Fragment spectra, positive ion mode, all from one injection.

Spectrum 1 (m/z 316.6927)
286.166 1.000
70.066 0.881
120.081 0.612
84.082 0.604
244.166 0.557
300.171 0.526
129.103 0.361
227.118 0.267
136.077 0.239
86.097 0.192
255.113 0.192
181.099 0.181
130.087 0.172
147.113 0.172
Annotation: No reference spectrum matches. No confident formula. By mass alone: 86.097 C5H12N+, 84.082 C5H10N+, 70.066 C4H8N+. Commonly read as 86.097 (leucine or isoleucine immonium), 84.082 (lysine or pipecolate immonium), 70.066 (proline immonium), though other structures fit. Elutes at 1.4 min.

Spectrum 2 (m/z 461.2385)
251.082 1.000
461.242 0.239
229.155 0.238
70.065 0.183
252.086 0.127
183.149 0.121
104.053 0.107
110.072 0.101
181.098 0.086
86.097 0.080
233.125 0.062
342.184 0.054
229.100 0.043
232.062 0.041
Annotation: Likely formula C20H36N4O6S ([M+H]+, ion C20H37N4O6S+). Class: Carboxylic acids and derivatives. This scan alone may not settle the call. (p = 0.89). Elutes at 3.0 min.
Candidates for C20H36N4O6S [M+H]+, with the chance of each: CCC(C)C(NC(=O)C1CCCN1C(=O)C(CCSC)NC(=O)C(N)C(C)O)C(=O)O (in silico) 9%; CSCCC(NC(=O)C(N)C(C)O)C(=O)N1CCCC1C(=O)NC(CC(C)C)C(=O)O (in silico) 4%; other 87%
Peak formulas, by exact mass: 70.065 = C4H8N+; 86.097 = C5H12N+; 104.053 = C4H10NS+; 110.072 = C5H8N3+; 181.098 = C9H13N2O2+; 229.155 = C11H21N2O3+; 233.125 = C8H17N4O4+; 461.242 = precursor

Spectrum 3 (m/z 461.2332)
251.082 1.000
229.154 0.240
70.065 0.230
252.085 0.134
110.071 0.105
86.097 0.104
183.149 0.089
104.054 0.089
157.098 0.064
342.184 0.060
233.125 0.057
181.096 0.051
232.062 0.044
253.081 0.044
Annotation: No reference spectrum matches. No confident formula. By mass alone: 86.097 C5H12N+, 70.065 C4H8N+. Commonly read as 70.065 (proline immonium), though other structures fit. Elutes at 3.0 min.

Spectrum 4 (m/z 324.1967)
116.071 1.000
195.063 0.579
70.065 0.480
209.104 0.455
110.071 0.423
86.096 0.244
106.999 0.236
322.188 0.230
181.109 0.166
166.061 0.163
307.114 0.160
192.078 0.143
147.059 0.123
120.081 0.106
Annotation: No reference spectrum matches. No confident formula. By mass alone: 116.071 C5H10NO2+, 86.096 C5H12N+, 70.065 C4H8N+. Commonly read as 86.096 (leucine or isoleucine immonium), 70.065 (proline immonium), though other structures fit. Elutes at 4.7 min.

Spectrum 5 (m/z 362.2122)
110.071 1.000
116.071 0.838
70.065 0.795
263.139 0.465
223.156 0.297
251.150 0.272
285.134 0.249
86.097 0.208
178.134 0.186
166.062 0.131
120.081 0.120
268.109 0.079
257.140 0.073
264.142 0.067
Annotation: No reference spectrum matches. No confident formula. By mass alone: 116.071 C5H10NO2+, 86.097 C5H12N+, 70.065 C4H8N+. Commonly read as 86.097 (leucine or isoleucine immonium), 70.065 (proline immonium), though other structures fit. Elutes at 5.9 min.

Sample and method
Species: Burkholderia
Instrument: impact
Time: 48 h
Medium: LB
Extract: solid-phase extraction
Strain: Burkholderia cenocepacia J2315
Title: Burkholderia trimethoprim LB
Tags: Burkholderia, Trimethoprim
MassIVE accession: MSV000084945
